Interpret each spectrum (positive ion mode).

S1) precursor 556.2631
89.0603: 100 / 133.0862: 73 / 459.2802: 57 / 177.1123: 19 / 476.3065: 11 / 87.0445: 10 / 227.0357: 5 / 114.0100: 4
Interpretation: [M+NH4]+ of C20H42O14S; best candidate, uncertain: O=S(=O)(O)OCCOCCOCCOCCOCCOCCOCCOCCOCCOCCO. Likely class: Organic sulfuric acids and derivatives. (p = 0.65). Retention 3.8 min.
Ranked candidates for C20H42O14S [M+NH4]+: O=S(=O)(O)OCCOCCOCCOCCOCCOCCOCCOCCOCCOCCO 0.65; something else 0.35
Assigned peaks: 87.0445 C4H7O2+; 89.0603 C4H9O2+; 133.0862 C6H13O3+; 177.1123 C8H17O4+; 459.2802 C20H43O11+ loss of H3NO3S

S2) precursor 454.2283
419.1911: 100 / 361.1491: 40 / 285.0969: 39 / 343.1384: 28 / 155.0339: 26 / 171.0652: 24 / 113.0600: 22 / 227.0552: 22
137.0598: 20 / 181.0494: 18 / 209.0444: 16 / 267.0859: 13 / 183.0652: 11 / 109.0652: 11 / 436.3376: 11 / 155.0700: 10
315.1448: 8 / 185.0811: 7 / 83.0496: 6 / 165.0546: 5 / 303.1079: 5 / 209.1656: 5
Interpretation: Mass differences fit H2O + NH3 to 419.1911. Low-mass fragments fit 113.0600 C6H9O2+, 109.0652 C7H9O+, 83.0496 C5H7O+. Formula: undetermined. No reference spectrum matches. Retention 4.5 min.

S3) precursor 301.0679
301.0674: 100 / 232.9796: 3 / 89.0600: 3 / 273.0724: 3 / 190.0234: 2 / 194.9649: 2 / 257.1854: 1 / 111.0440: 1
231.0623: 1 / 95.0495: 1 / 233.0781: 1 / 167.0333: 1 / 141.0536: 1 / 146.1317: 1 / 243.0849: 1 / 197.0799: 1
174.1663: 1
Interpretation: Ion formula probably C14H14NaO6+. This ion alone may not settle the call. Retention 3.1 min.

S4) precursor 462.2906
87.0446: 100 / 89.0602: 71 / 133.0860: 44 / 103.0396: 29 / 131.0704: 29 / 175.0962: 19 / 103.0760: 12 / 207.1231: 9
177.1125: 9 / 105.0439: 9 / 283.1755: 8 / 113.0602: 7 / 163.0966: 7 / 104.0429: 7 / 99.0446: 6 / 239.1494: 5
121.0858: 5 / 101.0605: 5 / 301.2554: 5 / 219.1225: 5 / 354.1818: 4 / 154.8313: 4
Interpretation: [M+NH4]+ of C19H40O11; a weak lead is OCCOCCOCCOCCOCCOCCOCCOCCOCCOCO or something close to it. (p = 0.51). Retention 4.0 min.
Assigned peaks: 87.0446 C4H7O2+; 89.0602 C4H9O2+; 99.0446 C5H7O2+; 101.0605 C5H9O2+; 103.0396 C4H7O3+; 103.0760 C5H11O2+; 113.0602 C6H9O2+; 121.0858 C5H13O3+; 131.0704 C6H11O3+; 133.0860 C6H13O3+; 163.0966 C7H15O4+; 175.0962 C8H15O4+; 177.1125 C8H17O4+; 207.1231 C9H19O5+; 219.1225 C10H19O5+; 239.1494 C10H23O6+; 283.1755 C12H27O7+

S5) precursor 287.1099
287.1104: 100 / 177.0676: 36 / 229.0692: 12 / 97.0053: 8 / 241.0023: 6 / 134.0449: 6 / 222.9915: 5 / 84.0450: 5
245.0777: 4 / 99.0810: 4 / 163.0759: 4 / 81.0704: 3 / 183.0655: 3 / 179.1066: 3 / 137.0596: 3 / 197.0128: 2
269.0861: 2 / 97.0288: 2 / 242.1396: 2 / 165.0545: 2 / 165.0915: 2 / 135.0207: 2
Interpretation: Low-mass fragments fit 99.0810 C6H11O+, 97.0288 C5H5O2+, 84.0450 C4H6NO+, 81.0704 C6H9+. Formula: undetermined. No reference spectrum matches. Retention 3.3 min.

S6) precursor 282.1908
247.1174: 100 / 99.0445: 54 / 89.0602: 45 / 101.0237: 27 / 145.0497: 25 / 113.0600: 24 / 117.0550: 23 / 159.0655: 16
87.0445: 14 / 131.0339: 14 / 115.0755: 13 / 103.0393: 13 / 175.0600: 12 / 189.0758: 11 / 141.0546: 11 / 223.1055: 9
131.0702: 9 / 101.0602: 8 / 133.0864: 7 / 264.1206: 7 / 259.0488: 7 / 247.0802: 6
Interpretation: Low-mass fragments fit 133.0864 C6H13O3+, 89.0602 C4H9O2+. Possible markers: 89.0602 (polyethylene glycol unit). Formula: undetermined. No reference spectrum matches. Retention 3.3 min.

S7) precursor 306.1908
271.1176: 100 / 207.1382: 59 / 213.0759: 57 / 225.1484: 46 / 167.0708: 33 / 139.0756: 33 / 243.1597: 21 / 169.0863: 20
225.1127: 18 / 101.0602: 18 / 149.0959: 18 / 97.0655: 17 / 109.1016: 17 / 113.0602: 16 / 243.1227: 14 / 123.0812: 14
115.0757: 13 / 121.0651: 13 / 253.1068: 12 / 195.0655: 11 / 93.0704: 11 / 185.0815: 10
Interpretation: Low-mass fragments fit 123.0812 C8H11O+, 121.0651 C8H9O+, 115.0757 C6H11O2+, 113.0602 C6H9O2+, 109.1016 C8H13+, 101.0602 C5H9O2+, 97.0655 C6H9O+, 93.0704 C7H9+. Formula: undetermined. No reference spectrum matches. Retention 3.9 min.

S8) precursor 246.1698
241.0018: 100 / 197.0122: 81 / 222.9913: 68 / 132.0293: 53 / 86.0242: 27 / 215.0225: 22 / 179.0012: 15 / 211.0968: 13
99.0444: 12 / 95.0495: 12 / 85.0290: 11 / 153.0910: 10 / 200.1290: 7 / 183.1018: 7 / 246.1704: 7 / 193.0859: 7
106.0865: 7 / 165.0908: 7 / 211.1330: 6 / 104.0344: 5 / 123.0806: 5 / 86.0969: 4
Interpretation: Ion formula probably C12H24NO4+. Some main peaks are unassigned, so the spectrum may be mixed. Retention 3.3 min.

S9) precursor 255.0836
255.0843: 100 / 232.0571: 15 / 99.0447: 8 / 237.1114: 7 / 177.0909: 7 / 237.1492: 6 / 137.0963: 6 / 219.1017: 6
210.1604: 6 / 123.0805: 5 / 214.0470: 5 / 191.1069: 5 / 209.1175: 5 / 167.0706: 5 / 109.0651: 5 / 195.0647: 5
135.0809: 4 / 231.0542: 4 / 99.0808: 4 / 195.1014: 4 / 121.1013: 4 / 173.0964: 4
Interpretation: Ion formula probably C10H16NaO6+. This spectrum alone may not be enough to confirm it. Retention 4.3 min.

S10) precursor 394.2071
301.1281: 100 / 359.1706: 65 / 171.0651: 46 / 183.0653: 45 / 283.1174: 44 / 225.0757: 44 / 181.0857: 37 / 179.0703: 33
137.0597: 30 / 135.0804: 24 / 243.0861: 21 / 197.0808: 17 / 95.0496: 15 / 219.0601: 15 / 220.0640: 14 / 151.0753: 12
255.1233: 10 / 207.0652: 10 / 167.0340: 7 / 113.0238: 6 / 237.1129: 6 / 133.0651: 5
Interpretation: Mass differences fit H2O + NH3 to 359.1706. Low-mass fragments fit 135.0804 C9H11O+, 113.0238 C5H5O3+, 95.0496 C6H7O+. Formula: undetermined. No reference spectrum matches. Retention 4.3 min.

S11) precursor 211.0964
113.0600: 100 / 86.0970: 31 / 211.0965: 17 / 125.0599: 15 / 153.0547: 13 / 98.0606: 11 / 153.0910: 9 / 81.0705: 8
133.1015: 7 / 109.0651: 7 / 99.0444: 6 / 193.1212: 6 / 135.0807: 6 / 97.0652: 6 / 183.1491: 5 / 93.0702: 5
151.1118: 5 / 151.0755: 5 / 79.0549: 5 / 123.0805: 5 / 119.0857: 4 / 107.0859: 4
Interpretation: Low-mass fragments fit 153.0547 C8H9O3+, 135.0807 C9H11O+, 133.1015 C10H13+, 125.0599 C7H9O2+, 113.0600 C6H9O2+, 109.0651 C7H9O+, 99.0444 C5H7O2+, 97.0652 C6H9O+, 93.0702 C7H9+, 81.0705 C6H9+. Formula: undetermined. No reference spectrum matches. Retention 4.2 min.

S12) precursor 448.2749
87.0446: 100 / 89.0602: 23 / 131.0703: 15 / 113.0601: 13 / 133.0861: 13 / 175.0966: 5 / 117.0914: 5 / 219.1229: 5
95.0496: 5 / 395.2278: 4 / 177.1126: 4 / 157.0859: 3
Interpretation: Ion formula probably C18H42NO11+. (p = 0.66). Retention 3.6 min.
Assigned peaks: 87.0446 C4H7O2+; 89.0602 C4H9O2+; 95.0496 C6H7O+; 113.0601 C6H9O2+; 117.0914 C6H13O2+; 131.0703 C6H11O3+; 133.0861 C6H13O3+; 175.0966 C8H15O4+; 219.1229 C10H19O5+; 395.2278 C18H35O9+ loss of 2 H2O + NH3

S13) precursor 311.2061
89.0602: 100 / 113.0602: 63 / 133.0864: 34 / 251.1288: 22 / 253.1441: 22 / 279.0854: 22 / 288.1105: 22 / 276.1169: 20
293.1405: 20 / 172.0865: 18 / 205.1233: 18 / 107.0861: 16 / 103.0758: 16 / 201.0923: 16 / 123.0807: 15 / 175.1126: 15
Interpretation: Ion formula probably C14H31O7+. (p = 0.61). Retention 4.0 min.
Ranked candidates for C14H30O7 [M+H]+: COCCOCCOCCOCCOCCOCCOC 0.44; something else 0.56
Assigned peaks: 89.0602 C4H9O2+; 103.0758 C5H11O2+; 107.0861 C8H11+; 113.0602 C6H9O2+; 123.0807 C8H11O+; 133.0864 C6H13O3+

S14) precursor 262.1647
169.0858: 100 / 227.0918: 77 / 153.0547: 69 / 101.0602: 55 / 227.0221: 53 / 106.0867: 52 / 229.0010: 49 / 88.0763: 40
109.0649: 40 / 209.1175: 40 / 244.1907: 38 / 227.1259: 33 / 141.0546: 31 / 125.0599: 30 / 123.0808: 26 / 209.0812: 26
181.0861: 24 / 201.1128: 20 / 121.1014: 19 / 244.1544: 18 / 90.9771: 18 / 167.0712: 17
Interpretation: Ion formula probably C12H24NO5+. (p = 0.85). Retention 3.4 min.
Assigned peaks: 88.0763 C4H10NO+; 101.0602 C5H9O2+; 106.0867 C4H12NO2+; 109.0649 C7H9O+; 121.1014 C9H13+; 123.0808 C8H11O+; 125.0599 C7H9O2+; 141.0546 C7H9O3+; 167.0712 C9H11O3+ loss of C3H13NO2; 169.0858 C9H13O3+ loss of C3H11NO2; 181.0861 C10H13O3+ loss of C2H11NO2; 201.1128 C10H17O4+ loss of C2H7NO; 209.1175 C12H17O3+ loss of 2 H2O + NH3; 244.1544 C12H22NO4+ loss of H2O

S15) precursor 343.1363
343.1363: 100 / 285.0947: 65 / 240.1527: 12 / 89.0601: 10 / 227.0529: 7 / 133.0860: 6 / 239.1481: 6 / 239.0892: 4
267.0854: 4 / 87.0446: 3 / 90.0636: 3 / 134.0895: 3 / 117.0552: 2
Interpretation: Ion formula probably C14H24NaO8+. (p = 0.81). Retention 3.6 min.
Assigned peaks: 87.0446 C4H7O2+; 89.0601 C4H9O2+; 133.0860 C6H13O3+; 227.0529 C8H12NaO6+; 239.0892 C10H16NaO5+; 267.0854 C11H16NaO6+ loss of C3H8O2; 285.0947 C11H18NaO7+ loss of C3H6O; 343.1363 precursor

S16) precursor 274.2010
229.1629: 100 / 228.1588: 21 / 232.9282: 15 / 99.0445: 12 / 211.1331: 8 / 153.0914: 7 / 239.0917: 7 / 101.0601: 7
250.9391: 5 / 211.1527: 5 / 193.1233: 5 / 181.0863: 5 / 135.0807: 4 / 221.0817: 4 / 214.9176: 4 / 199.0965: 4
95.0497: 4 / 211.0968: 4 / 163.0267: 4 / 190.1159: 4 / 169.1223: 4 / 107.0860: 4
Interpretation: Ion formula probably C14H28NO4+. This spectrum alone may not be enough to confirm it. Some main peaks are unassigned, so the spectrum may be mixed. Retention 3.5 min.

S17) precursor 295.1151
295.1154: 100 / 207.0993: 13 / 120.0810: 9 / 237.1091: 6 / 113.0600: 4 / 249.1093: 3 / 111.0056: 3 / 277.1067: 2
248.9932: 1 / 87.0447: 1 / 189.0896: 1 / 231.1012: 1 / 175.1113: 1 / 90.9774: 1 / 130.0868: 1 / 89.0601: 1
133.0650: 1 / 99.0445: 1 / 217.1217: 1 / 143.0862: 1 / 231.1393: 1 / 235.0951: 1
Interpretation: Mass differences fit CH2O2 to 249.1093. Low-mass fragments fit 143.0862 C11H11+, 130.0868 C6H12NO2+, 120.0810 C8H10N+, 113.0600 C6H9O2+, 99.0445 C5H7O2+, 89.0601 C4H9O2+, 87.0447 C4H7O2+. Possible markers: 120.0810 (phenylalanine immonium). Formula: undetermined. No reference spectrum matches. Retention 3.9 min.

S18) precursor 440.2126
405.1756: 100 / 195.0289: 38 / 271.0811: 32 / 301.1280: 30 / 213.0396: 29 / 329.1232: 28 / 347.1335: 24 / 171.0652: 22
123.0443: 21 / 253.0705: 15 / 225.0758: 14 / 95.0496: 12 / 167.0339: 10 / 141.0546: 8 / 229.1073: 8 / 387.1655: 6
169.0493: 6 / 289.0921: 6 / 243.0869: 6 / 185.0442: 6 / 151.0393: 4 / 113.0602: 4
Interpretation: Mass differences fit H2O + NH3 to 405.1756. Low-mass fragments fit 141.0546 C7H9O3+, 123.0443 C7H7O2+, 95.0496 C6H7O+. Formula: undetermined. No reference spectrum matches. Retention 4.1 min.

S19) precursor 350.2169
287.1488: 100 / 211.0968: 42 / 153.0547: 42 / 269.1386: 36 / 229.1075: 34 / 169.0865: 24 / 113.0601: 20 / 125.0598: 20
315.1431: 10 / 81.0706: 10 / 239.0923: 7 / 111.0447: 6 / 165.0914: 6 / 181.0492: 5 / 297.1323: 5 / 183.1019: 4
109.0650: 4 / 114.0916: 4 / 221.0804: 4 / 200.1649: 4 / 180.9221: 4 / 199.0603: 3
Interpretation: Ion formula probably C16H32NO7+. This ion alone may not settle the call. (p = 0.89). Retention 4.2 min.
Assigned peaks: 81.0706 C6H9+; 109.0650 C7H9O+; 111.0447 C6H7O2+; 113.0601 C6H9O2+; 125.0598 C7H9O2+; 153.0547 C8H9O3+; 165.0914 C10H13O2+; 169.0865 C9H13O3+; 181.0492 C9H9O4+; 183.1019 C10H15O3+; 269.1386 C14H21O5+ loss of C2H11NO2; 287.1488 C14H23O6+ loss of C2H9NO

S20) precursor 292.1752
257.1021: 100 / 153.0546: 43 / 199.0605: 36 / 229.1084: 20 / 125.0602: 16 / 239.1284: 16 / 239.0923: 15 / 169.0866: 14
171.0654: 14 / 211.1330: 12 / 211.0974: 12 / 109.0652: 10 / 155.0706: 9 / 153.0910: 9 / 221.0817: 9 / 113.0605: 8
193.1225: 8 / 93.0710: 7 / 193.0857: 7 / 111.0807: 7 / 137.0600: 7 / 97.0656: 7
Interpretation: Ion formula probably C13H26NO6+. This spectrum alone may not be enough to confirm it. Some main peaks are unassigned, so the spectrum may be mixed. Retention 3.4 min.

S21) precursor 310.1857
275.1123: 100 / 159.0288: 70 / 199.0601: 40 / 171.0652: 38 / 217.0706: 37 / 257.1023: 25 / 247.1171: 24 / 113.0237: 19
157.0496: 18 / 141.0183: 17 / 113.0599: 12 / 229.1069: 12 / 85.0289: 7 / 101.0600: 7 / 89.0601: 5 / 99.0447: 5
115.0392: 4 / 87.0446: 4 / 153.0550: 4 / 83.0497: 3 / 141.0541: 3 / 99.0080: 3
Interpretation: Low-mass fragments fit 113.0599 C6H9O2+, 101.0600 C5H9O2+, 89.0601 C4H9O2+, 85.0289 C4H5O2+. Formula: undetermined. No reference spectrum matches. Retention 3.2 min.

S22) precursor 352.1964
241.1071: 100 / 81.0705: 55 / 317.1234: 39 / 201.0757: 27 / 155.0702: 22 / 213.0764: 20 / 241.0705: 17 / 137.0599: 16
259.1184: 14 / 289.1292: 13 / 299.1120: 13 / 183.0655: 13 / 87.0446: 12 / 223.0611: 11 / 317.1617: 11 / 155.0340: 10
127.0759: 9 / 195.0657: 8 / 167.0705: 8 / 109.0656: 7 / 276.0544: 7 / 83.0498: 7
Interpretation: Low-mass fragments fit 127.0759 C7H11O2+, 87.0446 C4H7O2+, 83.0498 C5H7O+, 81.0705 C6H9+. Formula: undetermined. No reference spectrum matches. Retention 3.8 min.

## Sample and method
Mass spectrometer: Q Exactive
Sample: run type: blank; method: C18 reverse phase, Q Exactive
Dataset: DOM samples from Aruba 2019
Repository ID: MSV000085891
